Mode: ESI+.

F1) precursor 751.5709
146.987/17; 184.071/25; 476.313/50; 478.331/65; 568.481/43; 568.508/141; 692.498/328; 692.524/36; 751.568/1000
Neutral losses: C3H9N to 692.498. Formula candidates: C41H81N2NaO6P+ 0.18. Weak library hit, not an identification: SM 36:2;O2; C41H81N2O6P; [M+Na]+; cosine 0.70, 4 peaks. RT = 363 s

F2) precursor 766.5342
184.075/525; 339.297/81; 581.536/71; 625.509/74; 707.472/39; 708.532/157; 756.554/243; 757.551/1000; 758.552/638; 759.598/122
Tentative composition C43H77NO8P+. A better scan would help confirm this. RT = 342 s

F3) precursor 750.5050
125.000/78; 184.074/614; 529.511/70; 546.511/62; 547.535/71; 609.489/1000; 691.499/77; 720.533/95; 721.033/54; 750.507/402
Tentative composition C42H73NO8P+. A better scan would help confirm this. Estimated probability 0.78. RT = 357 s.
Peak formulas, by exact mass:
  125.000 C2H6O4P+
  184.074 C5H15NO4P+
  546.511 C32H68NO5+
  609.489 C40H65O4+
  750.507 precursor

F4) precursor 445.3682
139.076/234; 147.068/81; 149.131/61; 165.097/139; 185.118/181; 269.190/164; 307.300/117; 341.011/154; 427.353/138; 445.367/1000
Tentative composition C29H49O3+. RT = 329 s

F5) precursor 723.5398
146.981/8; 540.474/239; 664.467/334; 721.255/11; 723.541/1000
Tentatively the lipid SM 34:2;O2 (C39H77N2O6P, [M+Na]+). Estimated probability 0.55. RT = 317 s.
Peak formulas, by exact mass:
  540.474 C34H63NNaO2+
  664.467 C36H68NNaO6P+
  723.541 precursor

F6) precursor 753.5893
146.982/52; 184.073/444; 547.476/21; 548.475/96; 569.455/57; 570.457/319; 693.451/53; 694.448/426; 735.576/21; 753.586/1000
Ion C43H82N2O6P+, likely [M+H]+ of C43H81N2O6P; structure open. RT = 337 s

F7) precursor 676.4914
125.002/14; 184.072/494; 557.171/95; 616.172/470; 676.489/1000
Tentative composition C36H71NO8P+. A better scan would help confirm this. RT = 280 s

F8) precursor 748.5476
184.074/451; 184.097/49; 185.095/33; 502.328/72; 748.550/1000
Ion C40H79NO9P+, likely [M+H]+ of C40H78NO9P; structure open. Estimated probability 0.78. RT = 342 s.
Peak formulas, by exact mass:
  184.074 C5H15NO4P+
  184.097 C9H14NO3+
  748.550 precursor

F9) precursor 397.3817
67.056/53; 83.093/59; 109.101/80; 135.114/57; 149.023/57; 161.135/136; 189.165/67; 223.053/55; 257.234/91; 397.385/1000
Composition C29H49+; not identified further. A better scan would help confirm this. RT = 284 s

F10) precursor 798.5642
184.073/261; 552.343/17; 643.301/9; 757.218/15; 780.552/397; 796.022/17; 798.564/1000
Ion C44H81NO9P+, likely [M+H]+ of C44H80NO9P; structure open. Estimated probability 0.87. RT = 283 s.
Peak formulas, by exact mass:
  184.073 C5H15NO4P+
  552.343 C30H51NO6P+
  780.552 C44H79NO8P+
  798.564 precursor

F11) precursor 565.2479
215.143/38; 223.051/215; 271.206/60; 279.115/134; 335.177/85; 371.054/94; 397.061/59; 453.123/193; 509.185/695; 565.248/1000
Tentative composition C29H43O7P2+. Estimated probability 0.58. RT = 282 s.
Peak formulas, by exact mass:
  215.143 C15H19O+
  223.051 C11H12O3P+
  271.206 C19H27O+
  279.115 C15H20O3P+
  397.061 C17H19O7P2+
  453.123 C21H27O7P2+
  509.185 C25H35O7P2+
  565.248 precursor

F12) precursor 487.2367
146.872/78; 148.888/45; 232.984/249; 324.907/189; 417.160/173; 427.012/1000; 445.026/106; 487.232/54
Tentative composition C24H41O6P2+. A better scan would help confirm this. Much of the strong signal is not assigned to this ion. RT = 311 s

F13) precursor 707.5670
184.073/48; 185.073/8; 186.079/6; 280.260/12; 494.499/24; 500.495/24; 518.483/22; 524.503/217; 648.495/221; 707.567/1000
Neutral losses: C3H9N to 648.495. Formula candidates: C38H80N2O7P+ 0.11. RT = 317 s

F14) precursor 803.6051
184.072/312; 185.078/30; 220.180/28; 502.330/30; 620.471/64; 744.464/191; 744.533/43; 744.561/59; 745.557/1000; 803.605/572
Tentatively the lipid SM 42:7;O2 (C47H83N2O6P, [M+H]+). Another ion of the same compound would help confirm this. Estimated probability 0.59. RT = 355 s.
Peak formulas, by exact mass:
  744.533 C44H75NO6P+
  745.557 C45H78O6P+
  803.605 precursor

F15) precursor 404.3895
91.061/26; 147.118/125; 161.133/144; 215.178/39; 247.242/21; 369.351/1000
Composition C27H50NO+; not identified further. Likely class: Steroids and steroid derivatives. A better scan would help confirm this. Estimated probability 0.93. RT = 361 s.
Peak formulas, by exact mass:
  147.118 C11H15+
  161.133 C12H17+
  369.351 C27H45+

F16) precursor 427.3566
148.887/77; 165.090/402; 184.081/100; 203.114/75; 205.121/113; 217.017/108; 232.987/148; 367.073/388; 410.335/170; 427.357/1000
Tentative composition C29H47O2+. A better scan would help confirm this. RT = 295 s

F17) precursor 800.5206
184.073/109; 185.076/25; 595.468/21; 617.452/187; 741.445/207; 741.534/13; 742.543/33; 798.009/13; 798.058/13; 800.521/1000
Tentatively the lipid PC 36:6 (C44H76NO8P, [M+Na]+). Estimated probability 0.59. RT = 328 s.
Peak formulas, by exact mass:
  741.445 C41H67NaO8P+
  800.521 precursor

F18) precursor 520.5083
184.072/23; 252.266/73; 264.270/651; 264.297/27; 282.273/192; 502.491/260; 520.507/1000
Composition C34H66NO2+; not identified further. A better scan would help confirm this. Estimated probability 0.98. RT = 354 s.
Peak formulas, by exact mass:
  264.270 C18H34N+
  520.507 precursor

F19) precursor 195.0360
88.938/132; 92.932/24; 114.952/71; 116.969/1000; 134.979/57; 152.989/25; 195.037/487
Likely inorganic or metal-containing ion. Estimated probability 0.80. RT = 299 s

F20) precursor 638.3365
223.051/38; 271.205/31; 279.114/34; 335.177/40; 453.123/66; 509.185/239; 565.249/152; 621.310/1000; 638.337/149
Tentative composition C33H54NO7P2+. Estimated probability 0.59. RT = 290 s.
Peak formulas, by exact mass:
  453.123 C21H27O7P2+
  509.185 C25H35O7P2+
  565.249 C29H43O7P2+
  621.310 C33H51O7P2+
  638.337 precursor
Ranked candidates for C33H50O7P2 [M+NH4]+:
  CC(C)(C)c1ccc(OP2OCC3(CO2)COP(=O)(Oc2ccc(C(C)(C)C)cc2C(C)(C)C)OC3)c(C(C)(C)C)c1: 0.39
  not listed: 0.61

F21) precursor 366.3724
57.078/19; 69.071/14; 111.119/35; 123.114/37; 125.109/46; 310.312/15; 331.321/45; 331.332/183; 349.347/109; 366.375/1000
Tentative composition C24H48NO+. RT = 324 s

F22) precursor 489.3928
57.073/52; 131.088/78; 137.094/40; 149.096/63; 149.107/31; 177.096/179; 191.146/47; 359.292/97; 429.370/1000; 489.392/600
Tentative composition C31H53O4+. A better scan would help confirm this. RT = 342 s

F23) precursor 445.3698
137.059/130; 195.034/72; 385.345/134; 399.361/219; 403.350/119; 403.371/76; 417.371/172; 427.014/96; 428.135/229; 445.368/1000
Tentative composition C29H49O3+. A better scan would help confirm this. RT = 297 s

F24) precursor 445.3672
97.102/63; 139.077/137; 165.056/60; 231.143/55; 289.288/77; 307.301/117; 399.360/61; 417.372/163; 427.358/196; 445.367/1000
Composition C29H49O3+; not identified further. A better scan would help confirm this. RT = 357 s

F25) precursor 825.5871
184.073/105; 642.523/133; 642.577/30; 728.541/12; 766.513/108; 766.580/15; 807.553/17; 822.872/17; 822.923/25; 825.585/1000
Ion C47H83N2NaO6P+, likely [M+Na]+ of C47H83N2O6P; structure open. Estimated probability 0.85. RT = 338 s.
Peak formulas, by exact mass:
  766.513 C44H74NNaO6P+
  825.585 precursor

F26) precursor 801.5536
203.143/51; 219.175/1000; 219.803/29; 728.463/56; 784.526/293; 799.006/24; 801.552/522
[M+NH4]+ of C48H69N3O6; best candidate, uncertain: Irganox 3114, CC(C)(C)c1cc(Cn2c(=O)n(Cc3cc(C(C)(C)C)c(O)c(C(C)(C)C)c3)c(=O)n(Cc3cc(C(C)(C)C)c(O)c(C(C)(C)C)c3)c2=O)cc(C(C)(C)C)c1O. Estimated probability 0.66. RT = 338 s.
Peak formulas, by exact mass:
  203.143 C14H19O+
  219.175 C15H23O+
  728.463 C44H62N3O6+
  784.526 C48H70N3O6+
  801.552 precursor
Ranked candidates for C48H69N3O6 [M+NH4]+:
  Irganox 3114, CC(C)(C)c1cc(Cn2c(=O)n(Cc3cc(C(C)(C)C)c(O)c(C(C)(C)C)c3)c(=O)n(Cc3cc(C(C)(C)C)c(O)c(C(C)(C)C)c3)c2=O)cc(C(C)(C)C)c1O: 0.66
  not listed: 0.34

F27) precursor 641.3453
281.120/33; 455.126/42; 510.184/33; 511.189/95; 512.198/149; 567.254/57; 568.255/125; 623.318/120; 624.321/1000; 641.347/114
Neutral losses: NH3 to 624.321. RT = 282 s

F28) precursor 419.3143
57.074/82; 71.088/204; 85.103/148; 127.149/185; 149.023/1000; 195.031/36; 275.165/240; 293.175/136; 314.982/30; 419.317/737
Likely Diisononyl phthalate, CC(C)CCCCCCOC(=O)c1ccccc1C(=O)OCCCCCCC(C)C or a close isomer (C26H42O4, [M+H]+). Estimated probability 0.76. RT = 293 s.
Peak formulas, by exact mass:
  127.149 C9H19+
  149.023 C8H5O3+
  275.165 C17H23O3+
  293.175 C17H25O4+
  419.317 precursor
Ranked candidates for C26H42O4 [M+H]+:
  Diisononyl phthalate, CC(C)CCCCCCOC(=O)c1ccccc1C(=O)OCCCCCCC(C)C: 0.76
  Bis(3,5,5-trimethylhexyl) phthalate, CC(CCOC(=O)c1ccccc1C(=O)OCCC(C)CC(C)(C)C)CC(C)(C)C: 0.08
  not listed: 0.16

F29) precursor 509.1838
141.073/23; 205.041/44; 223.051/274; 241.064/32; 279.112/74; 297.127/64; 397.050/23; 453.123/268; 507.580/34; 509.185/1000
Likely metal adduct ion. Estimated probability 0.66. RT = 284 s

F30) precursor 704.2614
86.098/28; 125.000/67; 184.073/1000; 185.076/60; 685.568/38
Formula candidates: C38H39N3NaO9+ 0.12. RT = 352 s

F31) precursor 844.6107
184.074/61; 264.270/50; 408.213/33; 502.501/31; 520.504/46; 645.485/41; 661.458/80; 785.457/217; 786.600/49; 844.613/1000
Composition C46H86NO12+; not identified further. A better scan would help confirm this. RT = 356 s

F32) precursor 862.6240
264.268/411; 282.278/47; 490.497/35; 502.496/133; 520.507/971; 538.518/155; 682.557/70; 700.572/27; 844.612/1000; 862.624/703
Tentatively the lipid Hex2Cer 34:1;O2 (C46H87NO13, [M+H]+). Estimated probability 0.67. RT = 354 s.
Peak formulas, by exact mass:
  264.268 C18H34N+
  282.278 C18H36NO+
  502.496 C34H64NO+
  520.507 C34H66NO2+
  538.518 C34H68NO3+
  844.612 C46H86NO12+
  862.624 precursor

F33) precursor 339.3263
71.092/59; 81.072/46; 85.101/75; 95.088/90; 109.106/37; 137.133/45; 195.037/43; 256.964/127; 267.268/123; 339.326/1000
Composition C22H43O2+; not identified further. RT = 294 s

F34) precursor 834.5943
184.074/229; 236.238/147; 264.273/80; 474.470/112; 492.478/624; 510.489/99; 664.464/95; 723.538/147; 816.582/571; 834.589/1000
Neutral losses: H2O to 816.582, C12H20O10 to 510.489. RT = 313 s

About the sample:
Study organism: Homo sapiens/Rattus norvegicus
Method: QTOF positive mode
Study: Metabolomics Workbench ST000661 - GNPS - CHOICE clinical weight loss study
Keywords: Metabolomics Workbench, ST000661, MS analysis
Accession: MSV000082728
